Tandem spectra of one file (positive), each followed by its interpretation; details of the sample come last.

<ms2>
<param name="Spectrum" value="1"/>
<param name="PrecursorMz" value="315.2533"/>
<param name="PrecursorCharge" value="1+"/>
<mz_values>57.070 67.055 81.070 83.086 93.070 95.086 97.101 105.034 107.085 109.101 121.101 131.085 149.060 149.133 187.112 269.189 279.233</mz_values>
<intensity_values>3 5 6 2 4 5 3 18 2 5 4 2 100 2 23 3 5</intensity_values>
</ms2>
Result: Tentative composition C18H35O4+. This ion alone may not settle the call. Observed at 5.1 min.

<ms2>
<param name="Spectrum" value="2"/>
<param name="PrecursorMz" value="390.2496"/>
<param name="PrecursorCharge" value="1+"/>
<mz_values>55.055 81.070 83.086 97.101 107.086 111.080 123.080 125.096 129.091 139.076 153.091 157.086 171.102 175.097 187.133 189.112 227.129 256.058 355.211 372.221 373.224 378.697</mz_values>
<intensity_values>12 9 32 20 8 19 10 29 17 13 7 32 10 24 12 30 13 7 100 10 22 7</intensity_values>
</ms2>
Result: Tentative composition C19H36NO7+. Estimated probability 0.64. Observed at 4.5 min.
Fragment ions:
- 373.224: C19H33O7+ (NH3 lost)
- 355.211: C19H31O6+ (H2O + NH3 lost)
- 227.129: C12H19O4+
- 189.112: C9H17O4+
- 187.133: C10H19O3+
- 175.097: C8H15O4+
- 171.102: C9H15O3+
- 157.086: C8H13O3+
- 153.091: C9H13O2+
- 139.076: C8H11O2+
- 129.091: C7H13O2+
- 125.096: C8H13O+
- 111.080: C7H11O+
- 107.086: C8H11+
- 97.101: C7H13+
- 83.086: C6H11+
- 81.070: C6H9+
- 55.055: C4H7+

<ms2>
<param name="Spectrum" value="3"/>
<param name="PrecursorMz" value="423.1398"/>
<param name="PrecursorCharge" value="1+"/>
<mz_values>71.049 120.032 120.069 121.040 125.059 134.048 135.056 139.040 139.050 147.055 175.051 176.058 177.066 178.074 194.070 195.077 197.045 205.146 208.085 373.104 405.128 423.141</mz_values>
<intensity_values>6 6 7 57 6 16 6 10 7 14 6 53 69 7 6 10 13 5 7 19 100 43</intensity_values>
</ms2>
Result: Neutral losses: H2O to 405.128. Low-mass fragments fit 139.050 C6H7N2O2+, 139.040 C7H7O3+, 71.049 C4H7O+. Tentative formulas, best first: C20H22ClF2N4O2+, score 0.31; C19H22F2N4O3P+, score 0.13. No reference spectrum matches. Observed at 2.5 min.

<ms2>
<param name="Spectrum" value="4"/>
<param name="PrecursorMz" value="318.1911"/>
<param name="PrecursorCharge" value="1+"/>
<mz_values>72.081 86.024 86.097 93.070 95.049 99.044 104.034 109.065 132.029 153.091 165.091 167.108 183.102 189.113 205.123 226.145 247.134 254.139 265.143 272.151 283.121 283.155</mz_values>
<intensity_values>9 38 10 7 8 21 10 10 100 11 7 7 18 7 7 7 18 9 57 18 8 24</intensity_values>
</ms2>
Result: Tentative composition C15H28NO6+. Estimated probability 0.77. Observed at 2.2 min.
Fragment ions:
- 283.155: C15H23O5+ (H2O + NH3 lost)
- 265.143: C15H21O4+ (2 H2O + NH3 lost)
- 254.139: C13H20NO4+ (C2H8O2 lost)
- 226.145: C12H20NO3+ (C3H8O3 lost)
- 205.123: C13H17O2+
- 189.113: C9H17O4+
- 183.102: C10H15O3+
- 167.108: C10H15O2+
- 165.091: C10H13O2+
- 153.091: C9H13O2+
- 109.065: C7H9O+
- 99.044: C5H7O2+
- 95.049: C6H7O+
- 93.070: C7H9+

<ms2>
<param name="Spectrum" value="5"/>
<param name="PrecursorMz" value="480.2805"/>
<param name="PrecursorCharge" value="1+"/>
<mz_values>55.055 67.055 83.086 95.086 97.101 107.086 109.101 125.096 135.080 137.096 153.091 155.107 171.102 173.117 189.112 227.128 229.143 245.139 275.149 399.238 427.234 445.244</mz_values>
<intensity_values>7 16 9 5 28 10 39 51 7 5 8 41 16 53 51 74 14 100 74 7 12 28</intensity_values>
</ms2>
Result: Tentative composition C22H42NO10+. Observed at 3.7 min.
Fragment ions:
- 445.244: C22H37O9+ (H2O + NH3 lost)
- 427.234: C22H35O8+ (2 H2O + NH3 lost)
- 399.238: C21H35O7+ (CH7NO3 lost)
- 275.149: C13H23O6+
- 245.139: C12H21O5+
- 229.143: C12H21O4+
- 227.128: C12H19O4+
- 189.112: C9H17O4+
- 173.117: C9H17O3+
- 171.102: C9H15O3+
- 155.107: C9H15O2+
- 153.091: C9H13O2+
- 137.096: C9H13O+
- 135.080: C9H11O+
- 125.096: C8H13O+
- 109.101: C8H13+
- 107.086: C8H11+
- 97.101: C7H13+
- 95.086: C7H11+
- 83.086: C6H11+
- 67.055: C5H7+
- 55.055: C4H7+

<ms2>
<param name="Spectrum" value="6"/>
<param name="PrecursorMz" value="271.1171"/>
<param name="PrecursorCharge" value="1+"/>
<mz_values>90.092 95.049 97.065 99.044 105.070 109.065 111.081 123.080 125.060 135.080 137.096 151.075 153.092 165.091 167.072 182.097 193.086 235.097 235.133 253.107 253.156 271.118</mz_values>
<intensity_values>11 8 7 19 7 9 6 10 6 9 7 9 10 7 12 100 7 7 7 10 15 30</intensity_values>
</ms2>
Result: Low-mass fragments fit 165.091 C10H13O2+, 153.092 C9H13O2+, 137.096 C9H13O+, 135.080 C9H11O+, 125.060 C7H9O2+, 111.081 C7H11O+, 109.065 C7H9O+, 105.070 C8H9+, 99.044 C5H7O2+, 97.065 C6H9O+, 95.049 C6H7O+, 90.092 C4H12NO+. No confident formula. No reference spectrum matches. Observed at 2.2 min.

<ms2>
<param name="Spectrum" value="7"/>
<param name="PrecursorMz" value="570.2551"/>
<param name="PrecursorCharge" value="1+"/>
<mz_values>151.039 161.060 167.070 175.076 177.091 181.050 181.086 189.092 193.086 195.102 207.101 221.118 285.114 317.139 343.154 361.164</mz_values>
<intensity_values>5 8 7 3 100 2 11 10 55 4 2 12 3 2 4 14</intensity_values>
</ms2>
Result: Tentatively COc1cc(C2Oc3c(OC)cc(CCCO)cc3C2COC2OC(CO)C(O)C(O)C2O)cc(OC)c1O or a related isomer (C27H36O12, [M+NH4]+). Class: 2-arylbenzofuran flavonoids. Estimated probability 0.52. Observed at 2.9 min.
Ranked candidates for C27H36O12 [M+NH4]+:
- COc1cc(C2Oc3c(OC)cc(CCCO)cc3C2COC2OC(CO)C(O)C(O)C2O)cc(OC)c1O: 0.25
- other: 0.75
Fragment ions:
- 343.154: C20H23O5+
- 221.118: C13H17O3+
- 195.102: C11H15O3+
- 193.086: C11H13O3+
- 189.092: C12H13O2+
- 181.086: C10H13O3+
- 177.091: C11H13O2+
- 167.070: C9H11O3+
- 161.060: C10H9O2+
- 151.039: C8H7O3+

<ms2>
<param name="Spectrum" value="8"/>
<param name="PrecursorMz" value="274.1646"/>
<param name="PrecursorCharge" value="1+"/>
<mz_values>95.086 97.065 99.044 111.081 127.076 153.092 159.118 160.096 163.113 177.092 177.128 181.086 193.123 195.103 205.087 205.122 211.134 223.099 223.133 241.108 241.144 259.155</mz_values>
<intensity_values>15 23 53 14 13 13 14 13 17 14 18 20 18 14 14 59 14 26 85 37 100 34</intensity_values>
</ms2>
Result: Tentative composition C13H24NO5+. A better scan would help confirm this. Observed at 2.4 min.

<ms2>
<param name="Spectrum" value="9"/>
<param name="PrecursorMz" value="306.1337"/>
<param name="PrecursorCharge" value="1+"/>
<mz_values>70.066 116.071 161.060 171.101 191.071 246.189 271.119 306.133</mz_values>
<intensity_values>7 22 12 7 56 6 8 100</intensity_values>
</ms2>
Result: [M+H]+ of C16H19NO5; best candidate, uncertain: nesocodin (oxo-form), COC1=CC(=CC=CN2CCCC2C(=O)O)C=C(OC)C1=O. Class: Carboxylic acids and derivatives. Estimated probability 0.62. Observed at 2.1 min.
Ranked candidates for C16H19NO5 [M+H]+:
- nesocodin (oxo-form), COC1=CC(=CC=CN2CCCC2C(=O)O)C=C(OC)C1=O: 0.62
- other: 0.38
Fragment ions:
- 306.133: C16H20NO5+ (precursor)
- 191.071: C11H11O3+
- 161.060: C10H9O2+
- 116.071: C5H10NO2+
- 70.066: C4H8N+

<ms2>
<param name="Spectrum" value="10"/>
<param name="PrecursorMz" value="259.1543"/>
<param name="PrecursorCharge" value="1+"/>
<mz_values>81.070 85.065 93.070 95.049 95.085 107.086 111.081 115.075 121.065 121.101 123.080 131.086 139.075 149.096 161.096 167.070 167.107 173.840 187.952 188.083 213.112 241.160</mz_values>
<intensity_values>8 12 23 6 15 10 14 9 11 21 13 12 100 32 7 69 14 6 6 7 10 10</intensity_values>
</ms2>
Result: C13H23O5+; most likely C13H22O5 as [M+H]+. No structure assigned. Estimated probability 0.85. Observed at 4.1 min.
Fragment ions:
- 213.112: C11H17O4+ (C2H6O lost)
- 167.107: C10H15O2+ (C3H8O3 lost)
- 161.096: C11H13O+ (C2H10O4 lost)
- 149.096: C10H13O+
- 139.075: C8H11O2+
- 131.086: C10H11+
- 121.101: C9H13+
- 121.065: C8H9O+
- 115.075: C6H11O2+
- 111.081: C7H11O+
- 107.086: C8H11+
- 95.085: C7H11+
- 95.049: C6H7O+
- 93.070: C7H9+
- 85.065: C5H9O+
- 81.070: C6H9+

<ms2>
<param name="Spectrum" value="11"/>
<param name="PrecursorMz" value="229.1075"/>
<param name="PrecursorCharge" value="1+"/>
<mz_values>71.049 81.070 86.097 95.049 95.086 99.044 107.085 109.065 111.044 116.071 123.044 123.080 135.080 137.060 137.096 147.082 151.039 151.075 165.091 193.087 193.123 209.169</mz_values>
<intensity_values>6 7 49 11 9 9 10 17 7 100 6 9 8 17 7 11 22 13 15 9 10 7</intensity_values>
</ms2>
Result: Neutral losses: CH2O2 + H2O to 165.091. Low-mass fragments fit 165.091 C10H13O2+, 137.096 C9H13O+, 137.060 C8H9O2+, 135.080 C9H11O+, 111.044 C6H7O2+, 109.065 C7H9O+, 107.085 C8H11+, 99.044 C5H7O2+, 95.086 C7H11+, 95.049 C6H7O+, 86.097 C5H12N+, 81.070 C6H9+, 71.049 C4H7O+. Commonly read as 86.097 (leucine or isoleucine immonium), though other structures fit. No confident formula. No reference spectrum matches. Observed at 1.1 min.

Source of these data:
Organism: Homo sapiens
Mass spectrometer: Q Exactive
Material: skin swab
Data set: Pharm vs Control Skin study
